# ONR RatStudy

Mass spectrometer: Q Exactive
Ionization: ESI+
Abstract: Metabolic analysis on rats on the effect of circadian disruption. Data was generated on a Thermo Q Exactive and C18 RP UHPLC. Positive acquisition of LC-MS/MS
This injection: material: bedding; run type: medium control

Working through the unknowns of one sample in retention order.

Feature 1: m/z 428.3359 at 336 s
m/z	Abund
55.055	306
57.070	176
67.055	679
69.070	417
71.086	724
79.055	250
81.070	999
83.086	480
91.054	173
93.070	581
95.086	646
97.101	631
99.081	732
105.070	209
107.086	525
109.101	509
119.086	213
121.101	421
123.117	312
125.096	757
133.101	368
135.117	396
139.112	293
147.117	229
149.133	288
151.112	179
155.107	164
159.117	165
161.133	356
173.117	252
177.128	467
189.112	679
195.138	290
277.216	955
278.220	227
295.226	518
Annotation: Best ion formula, uncertain: C24H46NO5+. This scan alone may not settle the call.
Annotated peaks: 55.055 = C4H7+; 57.070 = C4H9+; 67.055 = C5H7+; 69.070 = C5H9+; 71.086 = C5H11+; 79.055 = C6H7+; 81.070 = C6H9+; 83.086 = C6H11+; 91.054 = C7H7+; 93.070 = C7H9+; 95.086 = C7H11+; 97.101 = C7H13+; 99.081 = C6H11O+; 105.070 = C8H9+; 107.086 = C8H11+; 109.101 = C8H13+; 119.086 = C9H11+; 121.101 = C9H13+; 123.117 = C9H15+; 125.096 = C8H13O+; 133.101 = C10H13+; 135.117 = C10H15+; 139.112 = C9H15O+; 147.117 = C11H15+; 149.133 = C11H17+; 151.112 = C10H15O+; 155.107 = C9H15O2+; 159.117 = C12H15+; 161.133 = C12H17+; 173.117 = C9H17O3+; 177.128 = C12H17O+; 189.112 = C9H17O4+; 195.138 = C12H19O2+; 295.226 = C18H31O3+

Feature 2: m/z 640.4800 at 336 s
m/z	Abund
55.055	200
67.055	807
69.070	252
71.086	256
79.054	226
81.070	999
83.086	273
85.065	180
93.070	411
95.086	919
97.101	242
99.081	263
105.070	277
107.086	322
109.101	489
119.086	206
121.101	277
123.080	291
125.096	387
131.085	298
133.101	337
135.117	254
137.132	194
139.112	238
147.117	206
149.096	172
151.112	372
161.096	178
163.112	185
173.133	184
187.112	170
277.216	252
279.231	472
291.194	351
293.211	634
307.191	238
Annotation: Ion C36H66NO8+, likely [M+NH4]+ of C36H62O8; structure open.
Annotated peaks: 55.055 = C4H7+; 67.055 = C5H7+; 69.070 = C5H9+; 71.086 = C5H11+; 79.054 = C6H7+; 81.070 = C6H9+; 83.086 = C6H11+; 85.065 = C5H9O+; 93.070 = C7H9+; 95.086 = C7H11+; 97.101 = C7H13+; 99.081 = C6H11O+; 105.070 = C8H9+; 107.086 = C8H11+; 109.101 = C8H13+; 119.086 = C9H11+; 121.101 = C9H13+; 123.080 = C8H11O+; 125.096 = C8H13O+; 131.085 = C10H11+; 133.101 = C10H13+; 135.117 = C10H15+; 137.132 = C10H17+; 139.112 = C9H15O+; 147.117 = C11H15+; 149.096 = C10H13O+; 151.112 = C10H15O+; 161.096 = C11H13O+; 163.112 = C11H15O+; 173.133 = C13H17+; 187.112 = C13H15O+; 277.216 = C18H29O2+; 279.231 = C18H31O2+; 291.194 = C18H27O3+; 293.211 = C18H29O3+; 307.191 = C18H27O4+

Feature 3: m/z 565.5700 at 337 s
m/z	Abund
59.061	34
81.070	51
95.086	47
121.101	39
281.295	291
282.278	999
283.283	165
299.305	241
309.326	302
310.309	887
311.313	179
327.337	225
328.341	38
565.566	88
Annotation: [M+H]+ of C36H72N2O2; probably N-[2-(hexadecanoylamino)ethyl]octadecanamide, CCCCCCCCCCCCCCCCCC(=O)NCCNC(=O)CCCCCCCCCCCCCCC or a near isomer. Class: Fatty Acyls.
Annotated peaks: 81.070 = C6H9+; 95.086 = C7H11+; 281.295 = C18H37N2+; 282.278 = C18H36NO+; 299.305 = C18H39N2O+; 309.326 = C20H41N2+; 310.309 = C20H40NO+; 327.337 = C20H43N2O+; 565.566 = C36H73N2O2+ precursor
Chance of each structure for C36H72N2O2 [M+H]+: N-[2-(hexadecanoylamino)ethyl]octadecanamide, CCCCCCCCCCCCCCCCCC(=O)NCCNC(=O)CCCCCCCCCCCCCCC: 0.73; none of these: 0.27

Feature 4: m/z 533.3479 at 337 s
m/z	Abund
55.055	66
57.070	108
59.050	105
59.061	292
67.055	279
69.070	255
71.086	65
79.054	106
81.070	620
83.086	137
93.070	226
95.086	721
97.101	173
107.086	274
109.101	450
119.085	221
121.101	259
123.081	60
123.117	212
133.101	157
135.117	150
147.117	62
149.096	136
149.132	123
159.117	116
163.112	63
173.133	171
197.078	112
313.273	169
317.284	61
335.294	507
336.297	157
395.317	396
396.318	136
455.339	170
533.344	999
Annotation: Tentative formulas, best first: C31H49O7+ (91% of fragment height). If C31H49O7+: fragments: 395.317 C24H43O4+, 335.294 C22H39O2+, 317.284 C22H37O+, 313.273 C19H37O3+, 173.133 C13H17+, 163.112 C11H15O+, 159.117 C12H15+, 149.132 C11H17+, 149.096 C10H13O+, 147.117 C11H15+, 135.117 C10H15+, 133.101 C10H13+, 123.117 C9H15+, 123.081 C8H11O+, 121.101 C9H13+, 119.085 C9H11+, 109.101 C8H13+, 107.086 C8H11+, 97.101 C7H13+, 95.086 C7H11+, 93.070 C7H9+, 83.086 C6H11+, 81.070 C6H9+, 79.054 C6H7+, 71.086 C5H11+, 69.070 C5H9+, 67.055 C5H7+, 59.050 C3H7O+, 57.070 C4H9+, 55.055 C4H7+. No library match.

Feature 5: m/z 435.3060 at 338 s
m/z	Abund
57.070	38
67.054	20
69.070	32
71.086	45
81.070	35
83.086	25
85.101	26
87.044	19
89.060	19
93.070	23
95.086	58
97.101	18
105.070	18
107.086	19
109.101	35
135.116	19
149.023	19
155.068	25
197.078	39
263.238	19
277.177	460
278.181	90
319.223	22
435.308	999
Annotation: Low-mass fragments fit 109.101 C8H13+, 95.086 C7H11+, 85.101 C6H13+, 83.086 C6H11+, 81.070 C6H9+, 71.086 C5H11+, 69.070 C5H9+, 57.070 C4H9+. Tentative formulas, best first: C21H43N2O7+ (84% of fragment height). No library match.

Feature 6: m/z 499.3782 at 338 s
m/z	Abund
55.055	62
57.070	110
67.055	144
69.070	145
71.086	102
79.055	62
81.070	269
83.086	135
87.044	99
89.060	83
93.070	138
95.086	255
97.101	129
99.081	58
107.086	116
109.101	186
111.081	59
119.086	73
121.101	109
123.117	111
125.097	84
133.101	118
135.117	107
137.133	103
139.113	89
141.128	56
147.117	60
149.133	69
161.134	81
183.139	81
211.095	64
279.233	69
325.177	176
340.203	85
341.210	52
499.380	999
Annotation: Best ion formula, uncertain: C32H51O4+. This scan alone may not settle the call.
Annotated peaks: 55.055 = C4H7+; 57.070 = C4H9+; 67.055 = C5H7+; 69.070 = C5H9+; 71.086 = C5H11+; 79.055 = C6H7+; 81.070 = C6H9+; 83.086 = C6H11+; 87.044 = C4H7O2+; 93.070 = C7H9+; 95.086 = C7H11+; 97.101 = C7H13+; 99.081 = C6H11O+; 107.086 = C8H11+; 109.101 = C8H13+; 111.081 = C7H11O+; 119.086 = C9H11+; 121.101 = C9H13+; 123.117 = C9H15+; 125.097 = C8H13O+; 133.101 = C10H13+; 135.117 = C10H15+; 137.133 = C10H17+; 139.113 = C9H15O+; 141.128 = C9H17O+; 147.117 = C11H15+; 149.133 = C11H17+; 161.134 = C12H17+; 279.233 = C18H31O2+; 340.203 = C22H28O3+•; 341.210 = C22H29O3+; 499.380 = C32H51O4+ precursor

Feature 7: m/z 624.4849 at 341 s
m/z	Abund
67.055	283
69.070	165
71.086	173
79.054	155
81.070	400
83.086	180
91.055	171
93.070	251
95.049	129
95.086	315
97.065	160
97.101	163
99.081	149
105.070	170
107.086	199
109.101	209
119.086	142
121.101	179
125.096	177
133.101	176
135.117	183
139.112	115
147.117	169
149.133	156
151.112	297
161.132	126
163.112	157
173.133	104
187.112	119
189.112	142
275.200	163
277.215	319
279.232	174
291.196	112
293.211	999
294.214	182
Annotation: Tentative formulas, best first: C36H66NO7+ (96% of fragment height). If C36H66NO7+: assigned ions: 293.211 C18H29O3+, 291.196 C18H27O3+, 279.232 C18H31O2+, 277.215 C18H29O2+, 275.200 C18H27O2+, 189.112 C9H17O4+, 187.112 C13H15O+, 173.133 C13H17+, 163.112 C11H15O+, 161.132 C12H17+, 151.112 C10H15O+, 149.133 C11H17+, 147.117 C11H15+, 139.112 C9H15O+, 135.117 C10H15+, 133.101 C10H13+, 125.096 C8H13O+, 121.101 C9H13+, 119.086 C9H11+, 109.101 C8H13+, 107.086 C8H11+, 105.070 C8H9+, 99.081 C6H11O+, 97.101 C7H13+, 97.065 C6H9O+, 95.086 C7H11+, 95.049 C6H7O+, 93.070 C7H9+, 91.055 C7H7+, 83.086 C6H11+, 81.070 C6H9+, 79.054 C6H7+, 71.086 C5H11+, 69.070 C5H9+, 67.055 C5H7+. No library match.

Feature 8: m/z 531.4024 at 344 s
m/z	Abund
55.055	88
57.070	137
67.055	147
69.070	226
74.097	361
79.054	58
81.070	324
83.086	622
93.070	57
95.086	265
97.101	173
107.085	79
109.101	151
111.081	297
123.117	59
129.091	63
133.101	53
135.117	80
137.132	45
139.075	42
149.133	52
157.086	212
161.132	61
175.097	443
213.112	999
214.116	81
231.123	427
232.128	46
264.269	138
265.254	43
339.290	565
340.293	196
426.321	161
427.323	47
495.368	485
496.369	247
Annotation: Low-mass fragments fit 157.086 C8H13O3+, 149.133 C11H17+, 135.117 C10H15+, 133.101 C10H13+, 129.091 C7H13O2+, 123.117 C9H15+, 111.081 C7H11O+, 109.101 C8H13+, 107.085 C8H11+, 97.101 C7H13+, 95.086 C7H11+, 93.070 C7H9+, 83.086 C6H11+, 81.070 C6H9+, 79.054 C6H7+, 74.097 C4H12N+, 69.070 C5H9+, 67.055 C5H7+, 57.070 C4H9+, 55.055 C4H7+. No confident formula. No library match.

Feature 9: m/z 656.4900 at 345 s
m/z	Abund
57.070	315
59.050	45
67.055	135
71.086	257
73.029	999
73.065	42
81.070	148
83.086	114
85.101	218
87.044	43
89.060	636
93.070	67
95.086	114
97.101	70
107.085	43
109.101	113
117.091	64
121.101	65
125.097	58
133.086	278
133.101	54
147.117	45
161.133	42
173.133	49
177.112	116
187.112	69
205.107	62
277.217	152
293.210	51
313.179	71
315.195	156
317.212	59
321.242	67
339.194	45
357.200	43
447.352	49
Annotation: Ion C33H70NO11+, likely [M+NH4]+ of C33H66O11; structure open. This scan alone may not settle the call.
Annotated peaks: 57.070 = C4H9+; 59.050 = C3H7O+; 67.055 = C5H7+; 71.086 = C5H11+; 73.029 = C3H5O2+; 73.065 = C4H9O+; 81.070 = C6H9+; 83.086 = C6H11+; 85.101 = C6H13+; 87.044 = C4H7O2+; 89.060 = C4H9O2+; 93.070 = C7H9+; 95.086 = C7H11+; 97.101 = C7H13+; 107.085 = C8H11+; 109.101 = C8H13+; 117.091 = C6H13O2+; 121.101 = C9H13+; 125.097 = C8H13O+; 133.086 = C6H13O3+; 133.101 = C10H13+; 147.117 = C11H15+; 161.133 = C12H17+; 173.133 = C13H17+; 177.112 = C8H17O4+; 187.112 = C13H15O+; 205.107 = C9H17O5+; 277.217 = C18H29O2+; 293.210 = C18H29O3+; 313.179 = C20H25O3+; 315.195 = C20H27O3+; 317.212 = C20H29O3+; 321.242 = C20H33O3+; 339.194 = C22H27O3+
Chance of each structure for C33H66O11 [M+NH4]+: CCCCCCCCCCCCCOCCOCCOCCOCCOCCOCCOCCOCCOCCC(=O)OC: 0.04; CCCCCCCCCCCCCOCCOCCOCCOCCOCCOCCOCCOCCOCCOC(C)=O: 0.04; CCCCCCCCCCOCCOCCOCCOCCOCCOCCOCCOCCOCCC(=O)OC(C)(C)C: 0.03; none of these: 0.89

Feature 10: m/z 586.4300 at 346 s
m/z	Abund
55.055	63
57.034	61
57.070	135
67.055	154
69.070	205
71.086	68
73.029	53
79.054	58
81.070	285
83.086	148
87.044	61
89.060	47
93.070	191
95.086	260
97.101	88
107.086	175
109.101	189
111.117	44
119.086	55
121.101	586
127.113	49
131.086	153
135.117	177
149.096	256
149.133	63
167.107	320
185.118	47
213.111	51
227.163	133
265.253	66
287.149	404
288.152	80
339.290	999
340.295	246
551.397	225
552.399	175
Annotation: Tentative formulas, best first: C32H60NO8+ (95% of fragment height). If C32H60NO8+: assigned ions: 551.397 C32H55O7+, 339.290 C21H39O3+, 287.149 C14H23O6+, 265.253 C18H33O+, 227.163 C13H23O3+, 213.111 C11H17O4+, 185.118 C10H17O3+, 167.107 C10H15O2+, 149.133 C11H17+, 149.096 C10H13O+, 135.117 C10H15+, 131.086 C10H11+, 127.113 C8H15O+, 121.101 C9H13+, 119.086 C9H11+, 111.117 C8H15+, 109.101 C8H13+, 107.086 C8H11+, 97.101 C7H13+, 95.086 C7H11+, 93.070 C7H9+, 87.044 C4H7O2+, 83.086 C6H11+, 81.070 C6H9+, 79.054 C6H7+, 73.029 C3H5O2+, 71.086 C5H11+, 69.070 C5H9+, 67.055 C5H7+, 57.070 C4H9+, 57.034 C3H5O+, 55.055 C4H7+. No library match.

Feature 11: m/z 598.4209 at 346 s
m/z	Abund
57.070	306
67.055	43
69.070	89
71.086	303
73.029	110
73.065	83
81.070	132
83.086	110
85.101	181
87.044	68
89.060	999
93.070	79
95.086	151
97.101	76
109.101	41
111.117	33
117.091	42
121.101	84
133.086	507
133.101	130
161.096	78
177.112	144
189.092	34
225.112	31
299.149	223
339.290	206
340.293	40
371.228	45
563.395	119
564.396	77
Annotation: Best ion formula, uncertain: C30H56N5O7+. The call may need more than this one scan.
Annotated peaks: 57.070 = C4H9+; 67.055 = C5H7+; 69.070 = C5H9+; 71.086 = C5H11+; 73.029 = C3H5O2+; 73.065 = C4H9O+; 81.070 = C6H9+; 83.086 = C6H11+; 85.101 = C6H13+; 87.044 = C4H7O2+; 93.070 = C7H9+; 95.086 = C7H11+; 97.101 = C7H13+; 109.101 = C8H13+; 117.091 = C6H13O2+; 121.101 = C9H13+; 133.101 = C10H13+; 161.096 = C11H13O+; 339.290 = C21H39O3+; 371.228 = C17H31N4O5+

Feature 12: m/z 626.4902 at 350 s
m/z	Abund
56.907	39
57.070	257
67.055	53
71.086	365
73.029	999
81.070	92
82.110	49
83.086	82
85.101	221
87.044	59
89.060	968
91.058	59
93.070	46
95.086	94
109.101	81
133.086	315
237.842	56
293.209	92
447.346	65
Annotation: Low-mass fragments fit 109.101 C8H13+, 95.086 C7H11+, 89.060 C4H9O2+, 87.044 C4H7O2+, 85.101 C6H13+, 83.086 C6H11+, 81.070 C6H9+, 73.029 C3H5O2+, 71.086 C5H11+, 67.055 C5H7+, 57.070 C4H9+. Possible markers: 89.060 (polyethylene glycol unit). No confident formula. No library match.

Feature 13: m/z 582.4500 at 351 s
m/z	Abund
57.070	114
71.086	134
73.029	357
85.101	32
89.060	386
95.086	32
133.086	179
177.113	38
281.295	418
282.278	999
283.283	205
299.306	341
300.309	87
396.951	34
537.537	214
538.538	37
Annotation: Low-mass fragments fit 133.086 C6H13O3+, 89.060 C4H9O2+, 73.029 C3H5O2+, 71.086 C5H11+, 57.070 C4H9+. Possible markers: 133.086 (polyethylene glycol unit), 89.060 (polyethylene glycol unit). No confident formula. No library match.

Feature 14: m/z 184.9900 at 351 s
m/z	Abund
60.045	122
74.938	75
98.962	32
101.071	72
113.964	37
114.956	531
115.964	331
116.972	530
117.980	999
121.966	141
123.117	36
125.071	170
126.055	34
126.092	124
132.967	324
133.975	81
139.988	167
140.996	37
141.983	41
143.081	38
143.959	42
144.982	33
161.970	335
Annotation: Likely inorganic or metal-containing ion.

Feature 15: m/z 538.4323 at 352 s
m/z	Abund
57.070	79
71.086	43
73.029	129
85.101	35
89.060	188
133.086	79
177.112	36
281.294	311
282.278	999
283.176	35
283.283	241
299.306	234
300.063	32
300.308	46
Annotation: Best ion formula, uncertain: C28H60NO8+.
Annotated peaks: 57.070 = C4H9+; 71.086 = C5H11+; 73.029 = C3H5O2+; 282.278 = C18H36NO+

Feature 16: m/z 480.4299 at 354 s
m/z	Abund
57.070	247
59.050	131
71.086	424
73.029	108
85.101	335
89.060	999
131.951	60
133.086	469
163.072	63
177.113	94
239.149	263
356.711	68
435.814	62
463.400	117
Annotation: Low-mass fragments fit 89.060 C4H9O2+, 85.101 C6H13+, 73.029 C3H5O2+, 71.086 C5H11+, 59.050 C3H7O+, 57.070 C4H9+. Possible markers: 89.060 (polyethylene glycol unit). No confident formula. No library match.
